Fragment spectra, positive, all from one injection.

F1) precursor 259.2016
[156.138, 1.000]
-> Tentative composition C13H27N2O3+. Class: Carboxylic acids and derivatives. Confidence 0.58. Eluted at 4.1 min.
Peaks:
- 156.138 C9H18NO+

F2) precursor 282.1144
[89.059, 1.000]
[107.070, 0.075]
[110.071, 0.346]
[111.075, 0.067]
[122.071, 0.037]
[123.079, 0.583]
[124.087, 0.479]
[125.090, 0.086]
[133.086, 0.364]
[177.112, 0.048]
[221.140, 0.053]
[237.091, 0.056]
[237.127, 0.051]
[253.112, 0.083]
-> Low-mass fragments fit 107.070 C4H11O3+, 89.059 C4H9O2+. Commonly read as 89.059 (polyethylene glycol unit), though other structures fit. Eluted at 4.5 min.

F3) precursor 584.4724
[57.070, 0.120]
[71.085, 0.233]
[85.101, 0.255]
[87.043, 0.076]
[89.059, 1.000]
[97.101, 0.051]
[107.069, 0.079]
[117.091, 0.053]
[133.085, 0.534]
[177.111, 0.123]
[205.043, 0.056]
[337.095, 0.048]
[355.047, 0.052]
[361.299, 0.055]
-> [M+NH4]+ of C30H62O9; a weak lead is CCCCCCCCCCCCCCOCCOCCOCCOCCOCCOCCOCCOCCO or something close to it. Class: Organooxygen compounds. Confidence 0.53. Eluted at 20.8 min.
Ranked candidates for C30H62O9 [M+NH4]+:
- 44% CCCCCCCCCCCCCCOCCOCCOCCOCCOCCOCCOCCOCCO
- 56% not listed
Peaks:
- 177.111 C8H17O4+
- 133.085 C6H13O3+
- 117.091 C6H13O2+
- 107.069 C4H11O3+
- 97.101 C7H13+
- 89.059 C4H9O2+
- 87.043 C4H7O2+
- 85.101 C6H13+
- 71.085 C5H11+
- 57.070 C4H9+

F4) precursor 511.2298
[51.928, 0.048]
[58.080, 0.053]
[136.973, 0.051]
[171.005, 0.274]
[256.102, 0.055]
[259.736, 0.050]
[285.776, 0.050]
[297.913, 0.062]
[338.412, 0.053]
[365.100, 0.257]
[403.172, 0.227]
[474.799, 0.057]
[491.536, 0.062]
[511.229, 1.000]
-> Tentative composition C27H36NaO8+. Confidence 0.78. Eluted at 19.3 min.
Peaks:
- 511.229 C27H36NaO8+ precursor
- 403.172 C20H28NaO7+
- 365.100 C19H18NaO6+

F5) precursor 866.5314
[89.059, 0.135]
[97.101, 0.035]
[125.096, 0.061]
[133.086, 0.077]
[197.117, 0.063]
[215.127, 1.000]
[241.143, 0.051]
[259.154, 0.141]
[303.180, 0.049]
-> Tentative composition C39H80NO19+. Confidence 0.69. Eluted at 12.0 min.
Ranked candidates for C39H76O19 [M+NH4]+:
- 14% COC(=O)CCCCCCC(=O)OCCOCCOCCOCCOCCOCCOCCOCCOCCOCCOCCOCCOCCOCCOCCO (in silico)
- 86% not listed
Peaks:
- 303.180 C15H27O6+
- 259.154 C13H23O5+
- 241.143 C13H21O4+
- 215.127 C11H19O4+
- 197.117 C11H17O3+
- 133.086 C6H13O3+
- 125.096 C8H13O+
- 89.059 C4H9O2+

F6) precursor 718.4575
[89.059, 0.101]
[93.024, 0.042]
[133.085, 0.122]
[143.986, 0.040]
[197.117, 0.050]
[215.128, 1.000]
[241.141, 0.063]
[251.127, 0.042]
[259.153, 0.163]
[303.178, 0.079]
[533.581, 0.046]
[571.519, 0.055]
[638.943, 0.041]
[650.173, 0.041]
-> Likely formula C33H64O15 ([M+NH4]+, ion C33H68NO15+). Confidence 0.89. Eluted at 11.5 min.
Peaks:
- 303.178 C15H27O6+
- 259.153 C13H23O5+
- 251.127 C14H19O4+
- 215.128 C11H19O4+
- 197.117 C11H17O3+
- 133.085 C6H13O3+
- 89.059 C4H9O2+

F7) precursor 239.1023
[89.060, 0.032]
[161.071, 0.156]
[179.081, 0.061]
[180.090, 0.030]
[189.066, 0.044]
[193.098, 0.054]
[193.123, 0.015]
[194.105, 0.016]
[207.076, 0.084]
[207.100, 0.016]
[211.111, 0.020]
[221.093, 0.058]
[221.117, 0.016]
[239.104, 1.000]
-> Precursor loses CH4O to 207.076, C2H4O2 to 179.081. Ranked ion formulas (unconfirmed): C11H15N2O4+ 0.90. If right, neutral C11H14N2O4, [M+H]+. Assuming C11H15N2O4+: assigned ions: 207.076 C10H11N2O3+, 189.066 C10H9N2O2+, 179.081 C9H11N2O2+, 161.071 C9H9N2O+, 89.060 C4H9O2+. Eluted at 5.8 min.

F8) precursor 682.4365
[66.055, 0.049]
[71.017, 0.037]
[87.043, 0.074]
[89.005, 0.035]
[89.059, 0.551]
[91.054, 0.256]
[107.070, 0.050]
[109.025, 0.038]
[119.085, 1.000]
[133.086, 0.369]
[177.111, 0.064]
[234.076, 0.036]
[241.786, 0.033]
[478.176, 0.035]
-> Low-mass fragments fit 133.086 C6H13O3+, 119.085 C9H11+, 91.054 C7H7+, 89.059 C4H9O2+. Commonly read as 133.086 (polyethylene glycol unit), 91.054 (benzyl or tropylium), 89.059 (polyethylene glycol unit), though other structures fit. Eluted at 13.4 min.

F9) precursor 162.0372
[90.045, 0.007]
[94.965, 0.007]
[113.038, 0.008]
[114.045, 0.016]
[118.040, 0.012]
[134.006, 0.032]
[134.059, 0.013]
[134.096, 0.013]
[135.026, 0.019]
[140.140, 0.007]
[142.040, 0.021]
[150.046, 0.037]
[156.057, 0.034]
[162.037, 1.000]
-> Tentative composition C9H8NS+. May be an in-source fragment. Eluted at 4.3 min.

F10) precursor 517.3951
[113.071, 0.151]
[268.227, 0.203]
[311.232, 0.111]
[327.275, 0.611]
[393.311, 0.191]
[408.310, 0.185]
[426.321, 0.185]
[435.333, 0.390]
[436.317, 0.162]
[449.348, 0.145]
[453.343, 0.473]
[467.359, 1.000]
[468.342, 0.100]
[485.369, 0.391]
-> Precursor loses CH4O to 485.369. Ranked ion formulas (unconfirmed): C26H53N4O6+ 0.89. If right, neutral C26H52N4O6, [M+H]+. Assuming C26H53N4O6+: peaks explained: 485.369 C25H49N4O5+, 468.342 C25H46N3O5+, 467.359 C25H47N4O4+, 453.343 C24H45N4O4+, 449.348 C25H45N4O3+, 436.317 C24H42N3O4+, 435.333 C24H43N4O3+, 426.321 C24H44NO5+, 408.310 C24H42NO4+, 393.311 C23H41N2O3+, 327.275 C17H35N4O2+, 311.232 C17H31N2O3+, 268.227 C16H30NO2+, 113.071 C5H9N2O+. Eluted at 11.7 min.

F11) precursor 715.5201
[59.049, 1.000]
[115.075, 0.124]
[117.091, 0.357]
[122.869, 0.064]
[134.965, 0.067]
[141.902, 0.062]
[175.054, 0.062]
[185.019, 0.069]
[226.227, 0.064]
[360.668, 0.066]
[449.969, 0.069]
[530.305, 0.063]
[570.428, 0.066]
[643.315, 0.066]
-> Tentative composition C36H75O13+. Another ion of the same compound would help confirm this. Confidence 0.72. Eluted at 17.6 min.
Peaks:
- 117.091 C6H13O2+
- 115.075 C6H11O2+
- 59.049 C3H7O+

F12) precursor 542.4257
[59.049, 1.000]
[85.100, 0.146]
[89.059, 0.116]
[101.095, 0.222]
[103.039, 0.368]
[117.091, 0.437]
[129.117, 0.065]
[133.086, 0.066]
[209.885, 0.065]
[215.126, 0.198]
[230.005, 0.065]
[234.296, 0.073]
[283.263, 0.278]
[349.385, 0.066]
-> Likely formula C27H56O9 ([M+NH4]+, ion C27H60NO9+). Class: Organooxygen compounds. A better scan would help confirm this. Confidence 0.91. Eluted at 18.1 min.
Ranked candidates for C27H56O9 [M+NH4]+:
- 19% CCCOC(C)COC(C)COC(C)COC(C)COC(C)COC(C)COC(C)COC(C)CO
- 14% CC(O)COC(C)COC(C)COC(C)COC(C)COC(C)COC(C)COC(C)COC(C)C (in silico)
- 67% not listed
Peaks:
- 283.263 C18H35O2+
- 215.126 C11H19O4+
- 133.086 C6H13O3+
- 117.091 C6H13O2+
- 103.039 C4H7O3+
- 101.095 C6H13O+
- 89.059 C4H9O2+
- 85.100 C6H13+
- 59.049 C3H7O+

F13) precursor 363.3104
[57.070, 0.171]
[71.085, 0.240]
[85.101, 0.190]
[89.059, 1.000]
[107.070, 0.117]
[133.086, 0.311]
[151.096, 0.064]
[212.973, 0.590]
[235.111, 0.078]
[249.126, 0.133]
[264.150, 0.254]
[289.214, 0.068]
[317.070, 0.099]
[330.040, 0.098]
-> [M+H]+ of C20H42O5; probably 3,6,9,12-Tetraoxatetracosan-1-ol, CCCCCCCCCCCCOCCOCCOCCOCCO or a near isomer. Class: Organooxygen compounds. Confidence 0.74. Eluted at 19.9 min.
Ranked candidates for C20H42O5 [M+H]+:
- 13% 3,6,9,12-Tetraoxatetracosan-1-ol, CCCCCCCCCCCCOCCOCCOCCOCCO
- 87% not listed
Peaks:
- 151.096 C6H15O4+
- 107.070 C4H11O3+
- 85.101 C6H13+
- 71.085 C5H11+
- 57.070 C4H9+

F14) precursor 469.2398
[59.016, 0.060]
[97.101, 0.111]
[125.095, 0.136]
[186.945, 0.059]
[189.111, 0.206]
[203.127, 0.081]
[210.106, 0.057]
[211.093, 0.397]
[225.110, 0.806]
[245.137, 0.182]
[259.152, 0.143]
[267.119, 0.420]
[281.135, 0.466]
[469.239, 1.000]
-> Tentative composition C22H38NaO9+. Eluted at 15.4 min.
Peaks:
- 469.239 C22H38NaO9+ precursor
- 281.135 C13H22NaO5+
- 267.119 C12H20NaO5+
- 245.137 C12H21O5+
- 225.110 C10H18NaO4+
- 211.093 C9H16NaO4+
- 203.127 C10H19O4+
- 189.111 C9H17O4+
- 125.095 C8H13O+
- 97.101 C7H13+

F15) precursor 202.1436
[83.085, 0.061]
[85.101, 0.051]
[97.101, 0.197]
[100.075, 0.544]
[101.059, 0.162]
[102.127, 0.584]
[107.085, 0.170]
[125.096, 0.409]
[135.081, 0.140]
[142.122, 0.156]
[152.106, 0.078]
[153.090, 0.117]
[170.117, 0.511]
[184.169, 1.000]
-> Likely formula C10H19NO3 ([M+H]+, ion C10H20NO3+). Confidence 0.90. Eluted at 8.2 min.
Peaks:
- 170.117 C9H16NO2+ (CH4O lost)
- 153.090 C9H13O2+ (CH7NO lost)
- 152.106 C9H14NO+ (CH6O2 lost)
- 142.122 C8H16NO+ (C2H4O2 lost)
- 135.081 C9H11O+ (CH9NO2 lost)
- 125.096 C8H13O+ (C2H7NO2 lost)
- 107.085 C8H11+ (C2H9NO3 lost)
- 102.127 C6H16N+
- 101.059 C5H9O2+
- 100.075 C5H10NO+
- 97.101 C7H13+
- 85.101 C6H13+
- 83.085 C6H11+

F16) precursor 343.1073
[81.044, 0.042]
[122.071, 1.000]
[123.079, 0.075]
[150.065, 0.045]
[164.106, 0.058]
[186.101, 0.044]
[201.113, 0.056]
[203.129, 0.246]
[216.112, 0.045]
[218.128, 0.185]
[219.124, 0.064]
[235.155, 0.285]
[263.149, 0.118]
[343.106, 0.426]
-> Precursor loses SO3 to 263.149. Low-mass fragments fit 122.071 C6H8N3+. Eluted at 2.4 min.

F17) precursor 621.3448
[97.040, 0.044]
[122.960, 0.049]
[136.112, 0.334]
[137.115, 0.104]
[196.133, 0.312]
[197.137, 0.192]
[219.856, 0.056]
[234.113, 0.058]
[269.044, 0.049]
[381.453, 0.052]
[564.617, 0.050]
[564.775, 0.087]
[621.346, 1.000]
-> Tentative composition C28H54NaO13+. Another ion of the same compound would help confirm this. Eluted at 12.2 min.

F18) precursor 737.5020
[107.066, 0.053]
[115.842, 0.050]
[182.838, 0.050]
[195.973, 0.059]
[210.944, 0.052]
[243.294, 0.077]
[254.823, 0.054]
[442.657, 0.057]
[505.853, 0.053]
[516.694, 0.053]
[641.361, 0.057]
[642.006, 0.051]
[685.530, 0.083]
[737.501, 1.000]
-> The ion is C36H74NaO13+. Another ion of the same compound would help confirm this. Eluted at 17.5 min.

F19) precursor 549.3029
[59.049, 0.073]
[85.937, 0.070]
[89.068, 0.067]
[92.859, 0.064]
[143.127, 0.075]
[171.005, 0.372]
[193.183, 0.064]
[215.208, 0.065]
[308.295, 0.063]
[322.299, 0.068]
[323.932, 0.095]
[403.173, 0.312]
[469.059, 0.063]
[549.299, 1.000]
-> Tentative composition C28H46NaO9+. A better scan would help confirm this. Eluted at 20.2 min.

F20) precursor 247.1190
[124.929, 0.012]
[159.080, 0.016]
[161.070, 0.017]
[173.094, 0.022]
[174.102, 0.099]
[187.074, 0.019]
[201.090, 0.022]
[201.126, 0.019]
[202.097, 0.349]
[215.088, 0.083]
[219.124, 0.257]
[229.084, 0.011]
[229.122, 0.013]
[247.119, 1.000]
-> Likely formula C12H14N4O2 ([M+H]+, ion C12H15N4O2+). Confidence 0.73. Eluted at 2.2 min.
Peaks:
- 247.119 C12H15N4O2+ precursor
- 219.124 C11H15N4O+ (CO lost)
- 202.097 C11H12N3O+ (CH3NO lost)
- 174.102 C10H12N3+ (C2H3NO2 lost)
- 161.070 C9H9N2O+ (C3H6N2O lost)

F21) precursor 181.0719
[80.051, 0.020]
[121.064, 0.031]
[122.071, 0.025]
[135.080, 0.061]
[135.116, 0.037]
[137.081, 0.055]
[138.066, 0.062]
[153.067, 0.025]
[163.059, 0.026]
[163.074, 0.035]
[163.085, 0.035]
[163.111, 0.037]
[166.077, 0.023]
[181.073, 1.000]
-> [M+H]+ of C7H8N4O2; a weak lead is Theobromine, Cn1cnc2c1c(=O)[nH]c(=O)n2C or something close to it. Eluted at 2.1 min.

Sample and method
Source given for the study: environmental samples
Mass spectrometer: Q Exactive
Preparation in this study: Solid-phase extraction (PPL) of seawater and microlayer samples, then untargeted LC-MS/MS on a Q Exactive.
This injection: setting: seaspray mesocosm; material: sea surface microlayer; extract: solid-phase extraction (PPL)
Dataset: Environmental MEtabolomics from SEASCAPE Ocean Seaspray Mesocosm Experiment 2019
